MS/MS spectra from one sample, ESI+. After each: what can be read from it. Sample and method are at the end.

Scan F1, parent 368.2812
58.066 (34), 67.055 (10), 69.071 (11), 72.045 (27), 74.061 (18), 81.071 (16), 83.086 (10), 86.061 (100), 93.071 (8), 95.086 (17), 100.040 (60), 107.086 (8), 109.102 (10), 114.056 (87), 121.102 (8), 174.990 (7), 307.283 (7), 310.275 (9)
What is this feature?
Low-mass fragments fit 114.056 C5H8NO2+, 100.040 C4H6NO2+, 95.086 C7H11+, 86.061 C4H8NO+, 81.071 C6H9+, 74.061 C3H8NO+, 72.045 C3H6NO+, 58.066 C3H8N+. No confident formula. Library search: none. Observed at 7.0 min.

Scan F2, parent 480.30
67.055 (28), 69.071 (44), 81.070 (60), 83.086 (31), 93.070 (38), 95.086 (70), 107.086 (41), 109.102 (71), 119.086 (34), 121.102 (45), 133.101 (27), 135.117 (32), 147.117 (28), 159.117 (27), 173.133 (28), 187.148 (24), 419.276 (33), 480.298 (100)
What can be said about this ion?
Low-mass fragments fit 119.086 C9H11+, 109.102 C8H13+, 107.086 C8H11+, 95.086 C7H11+, 93.070 C7H9+, 83.086 C6H11+, 81.070 C6H9+, 69.071 C5H9+. No confident formula. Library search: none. Observed at 7.0 min.

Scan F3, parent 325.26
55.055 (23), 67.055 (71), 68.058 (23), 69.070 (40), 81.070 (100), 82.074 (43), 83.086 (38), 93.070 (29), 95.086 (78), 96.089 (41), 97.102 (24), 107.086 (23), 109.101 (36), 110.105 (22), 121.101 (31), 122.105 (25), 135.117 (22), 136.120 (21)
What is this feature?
Low-mass fragments fit 109.101 C8H13+, 97.102 C7H13+, 95.086 C7H11+, 93.070 C7H9+, 83.086 C6H11+, 81.070 C6H9+, 69.070 C5H9+, 67.055 C5H7+. No confident formula. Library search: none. Observed at 6.8 min.

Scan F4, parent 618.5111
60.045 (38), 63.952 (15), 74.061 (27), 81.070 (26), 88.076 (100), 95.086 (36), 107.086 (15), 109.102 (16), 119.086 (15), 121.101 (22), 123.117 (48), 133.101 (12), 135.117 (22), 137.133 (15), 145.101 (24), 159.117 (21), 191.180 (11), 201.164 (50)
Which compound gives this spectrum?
Low-mass fragments fit 159.117 C12H15+, 145.101 C11H13+, 109.102 C8H13+, 95.086 C7H11+, 88.076 C4H10NO+, 81.070 C6H9+, 74.061 C3H8NO+, 60.045 C2H6NO+. No confident formula. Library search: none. Observed at 7.1 min.

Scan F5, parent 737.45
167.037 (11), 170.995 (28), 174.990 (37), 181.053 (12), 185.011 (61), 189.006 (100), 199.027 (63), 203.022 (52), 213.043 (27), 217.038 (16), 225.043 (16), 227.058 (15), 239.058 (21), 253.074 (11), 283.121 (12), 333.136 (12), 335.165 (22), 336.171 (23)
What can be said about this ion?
No confident formula. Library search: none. Observed at 6.8 min.

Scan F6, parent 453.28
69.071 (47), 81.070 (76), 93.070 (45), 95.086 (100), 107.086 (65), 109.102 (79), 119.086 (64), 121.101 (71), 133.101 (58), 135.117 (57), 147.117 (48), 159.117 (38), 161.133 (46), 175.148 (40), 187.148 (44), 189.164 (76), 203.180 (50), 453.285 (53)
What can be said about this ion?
Low-mass fragments fit 161.133 C12H17+, 119.086 C9H11+, 109.102 C8H13+, 107.086 C8H11+, 95.086 C7H11+, 93.070 C7H9+, 81.070 C6H9+, 69.071 C5H9+. No confident formula. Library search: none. Observed at 6.7 min.

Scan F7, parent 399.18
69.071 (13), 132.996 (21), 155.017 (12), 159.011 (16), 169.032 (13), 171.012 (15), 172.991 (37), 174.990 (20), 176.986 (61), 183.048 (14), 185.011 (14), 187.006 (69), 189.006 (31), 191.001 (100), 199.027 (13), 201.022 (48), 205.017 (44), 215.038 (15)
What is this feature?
Low-mass fragments fit 69.071 C5H9+. No confident formula. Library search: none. Observed at 6.8 min.

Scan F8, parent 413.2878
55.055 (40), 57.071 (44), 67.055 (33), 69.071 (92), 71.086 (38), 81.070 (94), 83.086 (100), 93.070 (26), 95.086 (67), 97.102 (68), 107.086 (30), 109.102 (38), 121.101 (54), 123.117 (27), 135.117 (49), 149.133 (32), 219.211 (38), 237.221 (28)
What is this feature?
Low-mass fragments fit 109.102 C8H13+, 97.102 C7H13+, 95.086 C7H11+, 83.086 C6H11+, 81.070 C6H9+, 69.071 C5H9+, 57.071 C4H9+, 55.055 C4H7+. No confident formula. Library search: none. Observed at 6.8 min.

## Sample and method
Sample origin: Euphorbiaceae
Mass spectrometer: Q-Exactive Plus
Preparation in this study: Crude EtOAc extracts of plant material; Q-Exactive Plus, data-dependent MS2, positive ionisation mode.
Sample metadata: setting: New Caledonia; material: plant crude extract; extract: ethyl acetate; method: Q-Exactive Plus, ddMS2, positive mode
Study: New Caledonian Euphorbiaceae part1
